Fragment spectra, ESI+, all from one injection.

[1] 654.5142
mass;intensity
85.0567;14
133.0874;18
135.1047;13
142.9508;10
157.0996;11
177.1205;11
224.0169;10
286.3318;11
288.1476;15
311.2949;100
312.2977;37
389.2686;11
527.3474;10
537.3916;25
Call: C34H72NO10+; most likely C34H68O10 as [M+NH4]+. No structure assigned. Observed at 9.6 min.

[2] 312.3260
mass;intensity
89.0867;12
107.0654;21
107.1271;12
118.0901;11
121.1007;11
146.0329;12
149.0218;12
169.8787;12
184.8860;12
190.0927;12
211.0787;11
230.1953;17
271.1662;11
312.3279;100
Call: Not annotated. Observed at 9.7 min.

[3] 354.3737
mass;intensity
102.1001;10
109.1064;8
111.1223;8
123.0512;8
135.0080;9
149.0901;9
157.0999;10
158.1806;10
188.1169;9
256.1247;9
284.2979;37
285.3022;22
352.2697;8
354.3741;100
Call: The ion is C23H48NO+. This scan alone may not settle the call. Observed at 10.4 min.

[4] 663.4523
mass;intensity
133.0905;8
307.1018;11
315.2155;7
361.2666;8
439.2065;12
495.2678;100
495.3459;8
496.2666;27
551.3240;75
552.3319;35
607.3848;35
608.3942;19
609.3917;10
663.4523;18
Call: Likely Tris(2,4-di-tert-butylphenyl)phosphate, CC(C)(C)c1ccc(OP(=O)(Oc2ccc(C(C)(C)C)cc2C(C)(C)C)Oc2ccc(C(C)(C)C)cc2C(C)(C)C)c(C(C)(C)C)c1 or a close isomer (C42H63O4P, [M+H]+). Observed at 10.5 min.

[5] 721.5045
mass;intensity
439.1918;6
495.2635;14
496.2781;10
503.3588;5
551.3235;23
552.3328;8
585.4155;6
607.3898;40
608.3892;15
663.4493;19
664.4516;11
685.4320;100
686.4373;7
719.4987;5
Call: Best ion formula, uncertain: C44H70N2O4P+. Another ion of the same compound would help confirm this. Observed at 10.6 min.

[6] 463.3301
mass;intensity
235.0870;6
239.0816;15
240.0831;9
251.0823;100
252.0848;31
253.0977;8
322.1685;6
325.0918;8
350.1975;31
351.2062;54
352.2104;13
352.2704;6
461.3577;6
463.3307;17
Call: Fragments: 351.2062 C22H27N2O2+, 251.0823 C15H11N2O2+, 239.0816 C14H11N2O2+. [M+H]+ of C30H42N2O2; a weak lead is 1,4-bis(octylamino)anthracene-9,10-dione, CCCCCCCCNc1ccc(NCCCCCCCC)c2c1C(=O)c1ccccc1C2=O or something close to it. Class: Anthracenes. Observed at 11.5 min.
Candidates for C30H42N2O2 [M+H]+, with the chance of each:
  1,4-bis(2-ethylhexylamino)anthracene-9,10-dione, CCCCC(CC)CNc1ccc(NCC(CC)CCCC)c2c1C(=O)c1ccccc1C2=O (30%)
  1,4-bis(octylamino)anthracene-9,10-dione, CCCCCCCCNc1ccc(NCCCCCCCC)c2c1C(=O)c1ccccc1C2=O (15%)
  not listed (55%)

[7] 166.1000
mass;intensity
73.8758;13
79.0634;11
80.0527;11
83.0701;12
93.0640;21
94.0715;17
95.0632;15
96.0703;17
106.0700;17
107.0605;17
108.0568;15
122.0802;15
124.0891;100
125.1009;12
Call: Losses from the precursor: C2H2O to 124.0891. Observed at 11.8 min.

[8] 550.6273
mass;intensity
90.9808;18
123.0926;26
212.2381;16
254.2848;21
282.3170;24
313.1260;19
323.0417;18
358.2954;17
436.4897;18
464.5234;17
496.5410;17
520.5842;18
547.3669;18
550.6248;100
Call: Peaks explained: 520.5842 C36H74N+, 436.4897 C30H62N+, 282.3170 C19H40N+, 254.2848 C17H36N+, 212.2381 C14H30N+. Best ion formula, uncertain: C38H80N+. Some main peaks are unassigned, so the spectrum may be mixed. Observed at 12.1 min.

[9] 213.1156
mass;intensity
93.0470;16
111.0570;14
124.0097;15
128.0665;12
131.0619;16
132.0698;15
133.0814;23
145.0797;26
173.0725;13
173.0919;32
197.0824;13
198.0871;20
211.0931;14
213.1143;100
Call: No confident match or formula. Observed at 13.3 min.

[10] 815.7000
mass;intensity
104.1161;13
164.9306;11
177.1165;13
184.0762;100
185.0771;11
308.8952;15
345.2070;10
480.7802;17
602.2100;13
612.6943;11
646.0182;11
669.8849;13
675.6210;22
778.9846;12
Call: Likely the lipid SM 42:1;O2 (C47H95N2O6P, [M+H]+). Observed at 13.3 min.

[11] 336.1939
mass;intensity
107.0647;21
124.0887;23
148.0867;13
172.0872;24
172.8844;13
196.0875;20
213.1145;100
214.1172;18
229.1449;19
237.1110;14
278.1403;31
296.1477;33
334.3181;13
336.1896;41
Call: Fragments with one fitting formula: 148.0867 C8H10N3+. Observed at 13.3 min.

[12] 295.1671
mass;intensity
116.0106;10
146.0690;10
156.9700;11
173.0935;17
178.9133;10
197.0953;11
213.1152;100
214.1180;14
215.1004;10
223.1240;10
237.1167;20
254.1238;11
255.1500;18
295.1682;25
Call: No annotation. Observed at 13.3 min.

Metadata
Source: Mus musculus
Mass spectrometer: maXis
Study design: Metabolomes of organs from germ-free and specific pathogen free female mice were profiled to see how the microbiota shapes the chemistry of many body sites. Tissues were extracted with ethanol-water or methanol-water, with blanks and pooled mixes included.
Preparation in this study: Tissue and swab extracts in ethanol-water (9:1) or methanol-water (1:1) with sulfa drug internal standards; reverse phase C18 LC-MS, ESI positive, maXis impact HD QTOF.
Health: healthy
Extract: ethanol-water (9:1)
Method: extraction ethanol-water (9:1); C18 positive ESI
Sex: female
Genotype: germ free
Project: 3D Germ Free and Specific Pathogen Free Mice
Tags: mouse
Accession: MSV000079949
